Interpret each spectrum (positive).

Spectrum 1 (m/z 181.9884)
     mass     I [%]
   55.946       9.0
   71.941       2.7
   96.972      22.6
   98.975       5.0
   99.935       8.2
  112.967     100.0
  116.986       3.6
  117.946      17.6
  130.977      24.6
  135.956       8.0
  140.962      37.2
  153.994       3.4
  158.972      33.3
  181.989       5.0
Reads as inorganic or metal-containing ion. (p = 0.80). RT 0.2 min.

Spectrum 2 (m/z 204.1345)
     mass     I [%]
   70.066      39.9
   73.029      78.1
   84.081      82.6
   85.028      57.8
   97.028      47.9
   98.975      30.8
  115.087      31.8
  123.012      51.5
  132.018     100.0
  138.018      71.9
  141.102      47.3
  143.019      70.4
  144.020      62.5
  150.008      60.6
The ion is C8H18N3O3+. This scan alone may not settle the call. Some main peaks are unassigned, so the spectrum may be mixed. RT 0.2 min.

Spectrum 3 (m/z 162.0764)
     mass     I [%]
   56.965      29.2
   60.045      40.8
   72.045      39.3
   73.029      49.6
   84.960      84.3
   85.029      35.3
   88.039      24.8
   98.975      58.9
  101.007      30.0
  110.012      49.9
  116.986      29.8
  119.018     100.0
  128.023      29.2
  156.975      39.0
The ion is C6H12NO4+. This scan alone may not settle the call. Some main peaks are unassigned, so the spectrum may be mixed. RT 0.2 min.

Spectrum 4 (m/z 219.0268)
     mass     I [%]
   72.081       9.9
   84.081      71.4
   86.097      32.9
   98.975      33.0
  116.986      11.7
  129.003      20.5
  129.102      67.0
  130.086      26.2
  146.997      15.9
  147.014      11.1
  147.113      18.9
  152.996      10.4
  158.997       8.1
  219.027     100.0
Unassigned. RT 0.2 min.

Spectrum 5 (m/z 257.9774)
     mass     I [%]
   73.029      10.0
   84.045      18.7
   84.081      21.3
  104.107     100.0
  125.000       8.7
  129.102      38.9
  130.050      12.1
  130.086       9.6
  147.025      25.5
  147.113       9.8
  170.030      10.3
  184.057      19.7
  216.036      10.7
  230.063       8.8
Reads as inorganic or metal-containing ion. This scan alone may not settle the call. (p = 0.78). RT 0.2 min.

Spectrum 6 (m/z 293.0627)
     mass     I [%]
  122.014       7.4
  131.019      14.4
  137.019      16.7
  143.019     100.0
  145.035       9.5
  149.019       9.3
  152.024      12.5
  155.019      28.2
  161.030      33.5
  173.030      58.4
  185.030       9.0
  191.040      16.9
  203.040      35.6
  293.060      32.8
Formula candidates: C7H18O10P+ 0.11. RT 0.3 min.

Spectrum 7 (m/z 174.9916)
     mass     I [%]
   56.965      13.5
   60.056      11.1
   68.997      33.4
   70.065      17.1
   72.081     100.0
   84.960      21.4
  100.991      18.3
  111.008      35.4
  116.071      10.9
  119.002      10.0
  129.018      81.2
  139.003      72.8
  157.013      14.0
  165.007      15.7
Likely calcium adduct ion: CaC4H7O5+. This scan alone may not settle the call. (p = 0.91). RT 0.3 min.

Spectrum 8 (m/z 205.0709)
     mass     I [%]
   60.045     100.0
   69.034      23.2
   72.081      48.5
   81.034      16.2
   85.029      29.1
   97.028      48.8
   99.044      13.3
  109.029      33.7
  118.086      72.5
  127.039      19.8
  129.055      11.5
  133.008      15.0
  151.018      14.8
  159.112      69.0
The ion is C8H13O6+. This scan alone may not settle the call. Some main peaks are unassigned, so the spectrum may be mixed. RT 0.3 min.

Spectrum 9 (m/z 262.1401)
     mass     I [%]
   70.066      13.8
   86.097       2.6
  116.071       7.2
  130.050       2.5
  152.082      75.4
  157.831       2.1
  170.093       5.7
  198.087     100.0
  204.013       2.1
Formula candidates: C10H20N3O5+ 0.85. If right, neutral C10H19N3O5, [M+H]+. Assuming C10H20N3O5+: fragments: 198.087 C8H12N3O3+, 170.093 C7H12N3O2+, 152.082 C7H10N3O+, 116.071 C5H10NO2+, 70.066 C4H8N+. RT 0.3 min.

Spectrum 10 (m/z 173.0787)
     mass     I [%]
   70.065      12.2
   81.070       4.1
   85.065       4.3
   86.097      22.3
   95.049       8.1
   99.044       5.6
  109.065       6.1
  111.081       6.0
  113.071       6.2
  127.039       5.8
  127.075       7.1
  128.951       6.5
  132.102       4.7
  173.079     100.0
Low-mass fragments fit 127.039 C6H7O3+, 113.071 C5H9N2O+, 99.044 C5H7O2+, 70.065 C4H8N+. Often a marker: 70.065 (proline immonium); isomers are possible. RT 0.4 min.

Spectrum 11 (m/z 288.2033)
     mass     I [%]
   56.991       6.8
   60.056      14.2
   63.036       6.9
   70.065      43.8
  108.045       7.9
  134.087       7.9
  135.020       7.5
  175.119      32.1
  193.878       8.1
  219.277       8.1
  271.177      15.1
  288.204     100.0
Tentatively CCC(C)C(NC(=O)C(N)CCCN=C(N)N)C(=O)O or a related isomer (C12H25N5O3, [M+H]+). Likely class: Carboxylic acids and derivatives. (p = 0.57). RT 0.4 min.
Chance of each structure for C12H25N5O3 [M+H]+: CCC(C)C(NC(=O)C(N)CCCN=C(N)N)C(=O)O, p=14% | Arginylleucine, CC(C)CC(NC(=O)C(N)CCCNC(=N)N)C(=O)O, p=4% | something else, p=82%
Peak assignments: 70.065: C4H8N+ | 108.045: C6H6NO+ | 175.119: C6H15N4O2+ | 271.177: C12H23N4O3+ | 288.204: C12H26N5O3+ precursor

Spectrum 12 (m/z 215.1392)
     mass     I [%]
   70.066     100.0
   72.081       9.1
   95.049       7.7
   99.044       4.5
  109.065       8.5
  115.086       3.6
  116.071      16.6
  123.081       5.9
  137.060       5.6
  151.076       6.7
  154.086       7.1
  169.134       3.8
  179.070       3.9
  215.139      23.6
C10H19N2O3+; most likely C10H18N2O3 as [M+H]+. No structure assigned. Likely class: Carboxylic acids and derivatives. (p = 0.96). RT 0.4 min.
Chance of each structure for C10H18N2O3 [M+H]+: H-Pro-Val-OH, CC(C)C(NC(=O)C1CCCN1)C(=O)O, p=11% | something else, p=89%
Peak assignments: 70.066: C4H8N+ | 72.081: C4H10N+ | 95.049: C6H7O+ | 99.044: C5H7O2+ | 109.065: C7H9O+ | 116.071: C5H10NO2+ | 137.060: C8H9O2+ | 151.076: C9H11O2+ | 154.086: C8H12NO2+ | 215.139: C10H19N2O3+ precursor

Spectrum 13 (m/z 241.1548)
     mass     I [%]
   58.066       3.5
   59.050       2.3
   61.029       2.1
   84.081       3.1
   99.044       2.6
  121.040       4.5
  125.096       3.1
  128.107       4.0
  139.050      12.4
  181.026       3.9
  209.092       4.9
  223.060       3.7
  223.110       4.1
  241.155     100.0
Best ion formula, uncertain: C12H21N2O3+. (p = 0.68). RT 0.4 min.
Peak assignments: 58.066: C3H8N+ | 59.050: C3H7O+ | 61.029: C2H5O2+ | 84.081: C5H10N+ | 99.044: C5H7O2+ | 121.040: C6H5N2O+ | 125.096: C8H13O+ | 128.107: C7H14NO+ | 139.050: C6H7N2O2+ | 241.155: C12H21N2O3+ precursor

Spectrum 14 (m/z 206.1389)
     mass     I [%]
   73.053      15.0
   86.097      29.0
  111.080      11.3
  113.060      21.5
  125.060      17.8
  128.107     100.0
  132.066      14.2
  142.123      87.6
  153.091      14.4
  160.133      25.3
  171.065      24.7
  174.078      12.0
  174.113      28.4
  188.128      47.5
Likely Dexpanthenol, CC(C)(CO)C(O)C(=O)NCCCO or a close isomer (C9H19NO4, [M+H]+). (p = 0.75). RT 0.4 min.
Chance of each structure for C9H19NO4 [M+H]+: Dexpanthenol, CC(C)(CO)C(O)C(=O)NCCCO, p=47% | 2,4-dihydroxy-2-(3-hydroxypropylamino)-3,3-dimethylbutanal, CC(C)(CO)C(O)(C=O)NCCCO, p=4% | something else, p=49%
Peak assignments: 86.097: C5H12N+ | 111.080: C7H11O+ | 113.060: C6H9O2+ | 125.060: C7H9O2+ | 128.107: C7H14NO+ | 132.066: C5H10NO3+ | 142.123: C8H16NO+ | 153.091: C9H13O2+ | 160.133: C8H18NO2+ | 174.113: C8H16NO3+ | 188.128: C9H18NO3+

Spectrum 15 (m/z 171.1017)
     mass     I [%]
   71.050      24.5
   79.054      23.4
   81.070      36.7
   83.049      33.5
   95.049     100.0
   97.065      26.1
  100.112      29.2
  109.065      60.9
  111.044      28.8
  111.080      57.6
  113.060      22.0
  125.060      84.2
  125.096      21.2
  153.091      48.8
C9H15O3+; most likely C9H14O3 as [M+H]+. No structure assigned. (p = 0.85). RT 0.4 min.
Peak assignments: 71.050: C4H7O+ | 79.054: C6H7+ | 81.070: C6H9+ | 83.049: C5H7O+ | 95.049: C6H7O+ | 97.065: C6H9O+ | 109.065: C7H9O+ | 111.044: C6H7O2+ | 111.080: C7H11O+ | 113.060: C6H9O2+ | 125.060: C7H9O2+ | 125.096: C8H13O+ | 153.091: C9H13O2+

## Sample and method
Sample origin: Homo sapiens
Acquired on: Q Exactive
Study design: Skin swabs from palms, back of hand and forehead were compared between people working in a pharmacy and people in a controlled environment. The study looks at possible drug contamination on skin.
Material: skin swab
Dataset: Pharm vs Control Skin study
Tags: Skin, Metabolomics, Drugs
Repository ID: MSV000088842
